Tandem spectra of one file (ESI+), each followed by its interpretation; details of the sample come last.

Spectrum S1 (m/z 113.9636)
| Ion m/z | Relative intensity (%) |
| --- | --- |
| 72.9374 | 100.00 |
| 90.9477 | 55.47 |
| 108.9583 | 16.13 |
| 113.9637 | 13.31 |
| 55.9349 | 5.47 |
Reads as iron adduct ion (FeC2H4NO+). It comes off at 2 s.

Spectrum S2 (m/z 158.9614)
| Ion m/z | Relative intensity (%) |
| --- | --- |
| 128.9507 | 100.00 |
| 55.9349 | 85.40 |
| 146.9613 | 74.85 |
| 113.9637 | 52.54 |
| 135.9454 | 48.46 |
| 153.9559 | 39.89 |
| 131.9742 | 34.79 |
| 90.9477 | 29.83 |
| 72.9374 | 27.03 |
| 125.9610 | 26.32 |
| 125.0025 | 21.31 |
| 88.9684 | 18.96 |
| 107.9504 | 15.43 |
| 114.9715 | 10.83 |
Likely inorganic or metal-containing ion. It comes off at 3 s.

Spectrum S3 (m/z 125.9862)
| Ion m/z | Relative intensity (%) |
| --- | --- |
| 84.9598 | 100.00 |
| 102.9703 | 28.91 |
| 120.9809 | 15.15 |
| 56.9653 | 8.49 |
Reads as calcium adduct ion (CaC3H4NO2+). It comes off at 3 s.

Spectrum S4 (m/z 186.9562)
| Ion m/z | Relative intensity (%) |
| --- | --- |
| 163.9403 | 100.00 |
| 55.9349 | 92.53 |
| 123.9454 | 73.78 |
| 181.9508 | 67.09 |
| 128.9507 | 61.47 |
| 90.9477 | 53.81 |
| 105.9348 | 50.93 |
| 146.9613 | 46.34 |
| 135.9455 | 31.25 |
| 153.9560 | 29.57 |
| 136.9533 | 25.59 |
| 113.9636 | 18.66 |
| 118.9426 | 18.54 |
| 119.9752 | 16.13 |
Likely inorganic or metal-containing ion. It comes off at 3 s.

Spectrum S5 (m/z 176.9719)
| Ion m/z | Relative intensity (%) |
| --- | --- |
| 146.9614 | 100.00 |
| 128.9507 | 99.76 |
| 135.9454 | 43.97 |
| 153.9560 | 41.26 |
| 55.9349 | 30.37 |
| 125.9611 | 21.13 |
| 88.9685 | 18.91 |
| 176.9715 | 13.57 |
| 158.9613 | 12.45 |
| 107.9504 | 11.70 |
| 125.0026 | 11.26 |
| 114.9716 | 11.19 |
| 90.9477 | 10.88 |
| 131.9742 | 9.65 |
Likely inorganic or metal-containing ion. It comes off at 3 s.

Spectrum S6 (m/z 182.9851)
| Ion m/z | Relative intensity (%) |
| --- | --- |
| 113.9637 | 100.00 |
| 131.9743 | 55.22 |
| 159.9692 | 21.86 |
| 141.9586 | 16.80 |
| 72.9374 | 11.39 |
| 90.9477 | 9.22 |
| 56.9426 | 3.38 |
Likely inorganic or metal-containing ion. It comes off at 4 s.

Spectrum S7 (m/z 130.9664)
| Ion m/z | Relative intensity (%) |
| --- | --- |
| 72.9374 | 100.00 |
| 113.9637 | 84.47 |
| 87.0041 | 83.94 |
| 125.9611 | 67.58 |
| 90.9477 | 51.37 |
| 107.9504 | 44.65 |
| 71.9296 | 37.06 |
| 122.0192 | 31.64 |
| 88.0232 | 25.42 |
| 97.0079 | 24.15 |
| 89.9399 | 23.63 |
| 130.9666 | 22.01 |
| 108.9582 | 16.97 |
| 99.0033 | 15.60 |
Reads as iron adduct ion (FeC2H5NO2+). It comes off at 4 s.

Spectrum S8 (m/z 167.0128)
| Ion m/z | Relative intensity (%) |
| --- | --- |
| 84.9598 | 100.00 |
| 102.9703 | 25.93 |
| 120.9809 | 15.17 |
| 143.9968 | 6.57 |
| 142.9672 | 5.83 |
Likely inorganic or metal-containing ion. It comes off at 4 s.

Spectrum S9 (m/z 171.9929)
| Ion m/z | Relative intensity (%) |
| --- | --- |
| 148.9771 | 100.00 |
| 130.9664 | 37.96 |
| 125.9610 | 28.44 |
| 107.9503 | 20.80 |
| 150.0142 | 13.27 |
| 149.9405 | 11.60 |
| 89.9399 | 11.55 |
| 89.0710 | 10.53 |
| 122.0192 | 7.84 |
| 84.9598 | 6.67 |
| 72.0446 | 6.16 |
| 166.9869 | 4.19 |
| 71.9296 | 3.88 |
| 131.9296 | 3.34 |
Likely inorganic or metal-containing ion. It comes off at 4 s.

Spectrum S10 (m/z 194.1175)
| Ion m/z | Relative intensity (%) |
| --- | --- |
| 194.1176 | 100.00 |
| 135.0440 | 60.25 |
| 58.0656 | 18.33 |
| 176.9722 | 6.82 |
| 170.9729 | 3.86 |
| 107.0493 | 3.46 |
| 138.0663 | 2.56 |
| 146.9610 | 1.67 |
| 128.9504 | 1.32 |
Tentatively (4-carboxyphenyl)methyl-trimethylazanium, C[N+](C)(C)Cc1ccc(C(=O)O)cc1 (C11H16NO2, [M]+). It comes off at 5 s.
Possible structures for C11H16NO2 [M]+ (probability): (4-carboxyphenyl)methyl-trimethylazanium, C[N+](C)(C)Cc1ccc(C(=O)O)cc1 56%; (3-carboxyphenyl)methyl-trimethylazanium, C[N+](C)(C)Cc1cccc(C(=O)O)c1 6%; none of these 38%
Peak formulas, by exact mass: 194.1176 C11H16NO2+ precursor; 135.0440 C8H7O2+; 107.0493 C7H7O+; 58.0656 C3H8N+

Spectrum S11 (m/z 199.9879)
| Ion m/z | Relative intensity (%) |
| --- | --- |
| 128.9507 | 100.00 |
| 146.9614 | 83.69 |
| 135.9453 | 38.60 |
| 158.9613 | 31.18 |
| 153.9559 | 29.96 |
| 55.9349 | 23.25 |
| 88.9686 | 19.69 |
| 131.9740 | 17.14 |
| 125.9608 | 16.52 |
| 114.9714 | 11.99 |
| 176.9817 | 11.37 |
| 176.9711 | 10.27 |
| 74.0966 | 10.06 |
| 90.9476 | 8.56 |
Likely inorganic or metal-containing ion. It comes off at 5 s.

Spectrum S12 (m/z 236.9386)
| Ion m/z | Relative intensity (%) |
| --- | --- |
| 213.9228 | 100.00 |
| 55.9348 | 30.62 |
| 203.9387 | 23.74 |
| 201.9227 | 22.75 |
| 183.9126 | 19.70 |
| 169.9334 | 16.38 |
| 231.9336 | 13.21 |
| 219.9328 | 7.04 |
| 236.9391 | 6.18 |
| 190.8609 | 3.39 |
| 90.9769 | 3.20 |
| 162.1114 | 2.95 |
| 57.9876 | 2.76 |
Likely inorganic or metal-containing ion. It comes off at 5 s.

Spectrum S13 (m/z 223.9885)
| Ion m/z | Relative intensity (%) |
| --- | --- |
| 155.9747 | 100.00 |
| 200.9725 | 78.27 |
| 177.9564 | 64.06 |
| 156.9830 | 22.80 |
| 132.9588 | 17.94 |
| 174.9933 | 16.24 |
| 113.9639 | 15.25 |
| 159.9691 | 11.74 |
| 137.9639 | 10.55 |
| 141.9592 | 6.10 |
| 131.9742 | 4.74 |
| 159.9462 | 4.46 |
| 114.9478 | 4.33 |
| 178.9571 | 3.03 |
Likely inorganic or metal-containing ion. It comes off at 5 s.

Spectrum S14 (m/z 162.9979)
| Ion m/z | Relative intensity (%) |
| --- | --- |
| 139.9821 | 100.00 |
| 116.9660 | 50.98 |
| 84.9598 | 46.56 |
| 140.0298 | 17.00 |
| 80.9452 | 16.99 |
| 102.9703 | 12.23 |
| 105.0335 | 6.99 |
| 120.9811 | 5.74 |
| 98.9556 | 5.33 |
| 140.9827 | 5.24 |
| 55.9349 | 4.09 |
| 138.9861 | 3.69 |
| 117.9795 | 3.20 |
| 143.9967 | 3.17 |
Likely inorganic or metal-containing ion. A better scan would help confirm this. It comes off at 6 s.

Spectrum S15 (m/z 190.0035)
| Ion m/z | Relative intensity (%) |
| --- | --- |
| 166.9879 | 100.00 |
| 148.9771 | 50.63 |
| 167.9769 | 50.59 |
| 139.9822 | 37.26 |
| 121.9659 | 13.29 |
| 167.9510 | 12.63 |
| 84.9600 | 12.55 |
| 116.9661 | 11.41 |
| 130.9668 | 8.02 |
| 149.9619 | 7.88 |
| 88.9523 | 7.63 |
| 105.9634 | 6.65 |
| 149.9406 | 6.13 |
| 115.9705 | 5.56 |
Likely inorganic or metal-containing ion. It comes off at 7 s.

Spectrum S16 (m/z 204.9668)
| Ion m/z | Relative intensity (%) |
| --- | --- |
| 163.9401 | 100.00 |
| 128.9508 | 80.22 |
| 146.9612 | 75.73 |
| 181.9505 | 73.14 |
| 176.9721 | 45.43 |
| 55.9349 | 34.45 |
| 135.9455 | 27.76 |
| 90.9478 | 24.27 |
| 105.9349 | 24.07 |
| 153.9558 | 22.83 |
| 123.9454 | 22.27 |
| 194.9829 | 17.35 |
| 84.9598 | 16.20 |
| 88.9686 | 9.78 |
Likely inorganic or metal-containing ion. It comes off at 7 s.

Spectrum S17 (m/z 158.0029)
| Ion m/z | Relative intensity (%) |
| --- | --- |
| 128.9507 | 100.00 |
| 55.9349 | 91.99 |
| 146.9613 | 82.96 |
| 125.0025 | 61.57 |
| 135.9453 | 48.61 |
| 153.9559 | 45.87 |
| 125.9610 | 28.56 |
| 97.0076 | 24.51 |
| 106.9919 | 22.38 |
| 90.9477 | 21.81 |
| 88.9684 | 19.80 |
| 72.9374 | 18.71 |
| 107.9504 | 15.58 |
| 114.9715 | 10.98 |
Likely inorganic or metal-containing ion. It comes off at 7 s.

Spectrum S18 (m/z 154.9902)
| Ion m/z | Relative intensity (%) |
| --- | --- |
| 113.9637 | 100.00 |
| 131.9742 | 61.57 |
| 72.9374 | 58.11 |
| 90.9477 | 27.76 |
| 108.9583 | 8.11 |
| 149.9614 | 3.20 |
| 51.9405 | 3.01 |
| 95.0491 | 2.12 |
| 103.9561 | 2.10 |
Likely inorganic or metal-containing ion. It comes off at 8 s.

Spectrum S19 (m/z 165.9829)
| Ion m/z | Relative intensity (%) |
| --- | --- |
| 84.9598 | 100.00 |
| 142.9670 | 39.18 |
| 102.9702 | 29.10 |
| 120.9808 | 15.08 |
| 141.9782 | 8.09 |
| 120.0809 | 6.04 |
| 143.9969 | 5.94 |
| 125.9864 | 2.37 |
Likely inorganic or metal-containing ion. It comes off at 10 s.

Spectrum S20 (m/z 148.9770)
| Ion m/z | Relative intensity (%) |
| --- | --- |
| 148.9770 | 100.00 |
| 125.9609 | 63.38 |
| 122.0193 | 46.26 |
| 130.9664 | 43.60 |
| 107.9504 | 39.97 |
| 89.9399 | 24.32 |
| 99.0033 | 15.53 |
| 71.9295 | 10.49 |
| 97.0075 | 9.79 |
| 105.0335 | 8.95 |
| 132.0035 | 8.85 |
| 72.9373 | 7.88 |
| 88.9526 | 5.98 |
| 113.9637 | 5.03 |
Reads as iron adduct ion (FeC2H7NO3+). It comes off at 11 s.

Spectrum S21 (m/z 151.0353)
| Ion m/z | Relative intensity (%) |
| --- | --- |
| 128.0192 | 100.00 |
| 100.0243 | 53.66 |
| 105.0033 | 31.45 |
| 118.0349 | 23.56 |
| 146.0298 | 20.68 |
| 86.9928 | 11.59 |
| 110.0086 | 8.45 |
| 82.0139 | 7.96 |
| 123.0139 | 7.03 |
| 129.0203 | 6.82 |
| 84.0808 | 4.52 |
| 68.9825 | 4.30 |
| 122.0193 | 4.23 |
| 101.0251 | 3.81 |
Reads as magnesium adduct ion (MgC5H7N2O2+). It comes off at 13 s.

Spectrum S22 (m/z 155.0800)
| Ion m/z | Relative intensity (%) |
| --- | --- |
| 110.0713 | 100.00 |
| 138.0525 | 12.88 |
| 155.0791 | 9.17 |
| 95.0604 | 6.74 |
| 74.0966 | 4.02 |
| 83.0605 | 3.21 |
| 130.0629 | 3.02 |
Tentative composition C5H12N2NaO2+. It comes off at 15 s.

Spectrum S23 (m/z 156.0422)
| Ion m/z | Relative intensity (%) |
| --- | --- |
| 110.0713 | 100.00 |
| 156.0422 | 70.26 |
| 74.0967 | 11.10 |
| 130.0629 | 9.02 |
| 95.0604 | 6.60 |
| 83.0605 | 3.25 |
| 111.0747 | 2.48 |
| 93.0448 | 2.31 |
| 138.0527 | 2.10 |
Likely inorganic or metal-containing ion. A better scan would help confirm this. It comes off at 15 s.

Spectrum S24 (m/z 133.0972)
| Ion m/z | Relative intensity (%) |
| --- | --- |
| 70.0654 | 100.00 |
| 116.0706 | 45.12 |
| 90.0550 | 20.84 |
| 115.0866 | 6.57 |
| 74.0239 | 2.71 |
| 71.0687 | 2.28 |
Likely Ornithine, NCCCC(N)C(=O)O (C5H12N2O2, [M+H]+). Class: Carboxylic acids and derivatives. It comes off at 15 s.
Possible structures for C5H12N2O2 [M+H]+ (probability): Ornithine, NCCCC(N)C(=O)O 82%; none of these 18%
Peak formulas, by exact mass: 116.0706 C5H10NO2+; 115.0866 C5H11N2O+; 90.0550 C3H8NO2+; 70.0654 C4H8N+

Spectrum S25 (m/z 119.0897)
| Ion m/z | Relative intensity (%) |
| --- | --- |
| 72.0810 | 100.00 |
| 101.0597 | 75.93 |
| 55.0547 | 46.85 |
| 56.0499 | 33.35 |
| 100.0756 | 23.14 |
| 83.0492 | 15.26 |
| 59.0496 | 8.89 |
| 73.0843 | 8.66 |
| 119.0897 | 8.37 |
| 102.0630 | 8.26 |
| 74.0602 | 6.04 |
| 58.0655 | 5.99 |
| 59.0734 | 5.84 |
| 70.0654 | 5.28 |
No confident formula. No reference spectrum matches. It comes off at 16 s.

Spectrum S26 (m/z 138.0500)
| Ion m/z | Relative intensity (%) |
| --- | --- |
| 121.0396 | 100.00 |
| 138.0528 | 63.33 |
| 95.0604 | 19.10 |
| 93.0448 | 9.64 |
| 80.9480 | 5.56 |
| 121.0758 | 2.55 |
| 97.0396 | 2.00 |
No confident formula. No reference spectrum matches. It comes off at 16 s.

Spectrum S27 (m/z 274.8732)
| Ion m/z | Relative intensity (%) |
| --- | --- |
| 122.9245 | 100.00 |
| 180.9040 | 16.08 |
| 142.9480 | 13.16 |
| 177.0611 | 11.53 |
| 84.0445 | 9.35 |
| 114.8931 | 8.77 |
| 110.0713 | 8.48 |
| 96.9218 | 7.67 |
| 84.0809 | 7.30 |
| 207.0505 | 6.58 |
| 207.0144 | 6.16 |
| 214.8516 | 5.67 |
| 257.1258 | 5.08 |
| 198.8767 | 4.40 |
Likely inorganic or metal-containing ion. A better scan would help confirm this. It comes off at 17 s.

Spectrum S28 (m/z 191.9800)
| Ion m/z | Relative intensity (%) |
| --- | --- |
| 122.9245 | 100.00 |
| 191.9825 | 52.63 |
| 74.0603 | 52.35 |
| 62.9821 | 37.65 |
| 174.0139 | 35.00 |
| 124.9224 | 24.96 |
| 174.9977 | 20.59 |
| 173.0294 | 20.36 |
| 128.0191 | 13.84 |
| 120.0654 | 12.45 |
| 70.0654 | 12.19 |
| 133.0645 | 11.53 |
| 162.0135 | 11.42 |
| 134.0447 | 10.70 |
No confident formula. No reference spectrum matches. It comes off at 17 s.

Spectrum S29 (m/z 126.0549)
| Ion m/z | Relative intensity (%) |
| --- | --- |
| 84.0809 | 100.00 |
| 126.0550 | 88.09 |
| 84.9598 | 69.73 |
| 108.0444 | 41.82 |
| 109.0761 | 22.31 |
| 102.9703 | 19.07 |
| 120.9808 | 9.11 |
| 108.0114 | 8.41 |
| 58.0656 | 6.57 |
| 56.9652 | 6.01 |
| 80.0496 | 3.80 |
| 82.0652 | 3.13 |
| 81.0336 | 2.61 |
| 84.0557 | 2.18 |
Likely formula C6H7NO2 ([M+H]+, ion C6H8NO2+). Much of the strong signal is not assigned to this ion. It comes off at 17 s.

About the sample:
Sample origin: Homo sapiens
Acquired on: Q Exactive
Material: saliva
Time: 10:00 h
Extract: 80% methanol
Dataset: SEED - Saliva Dataset
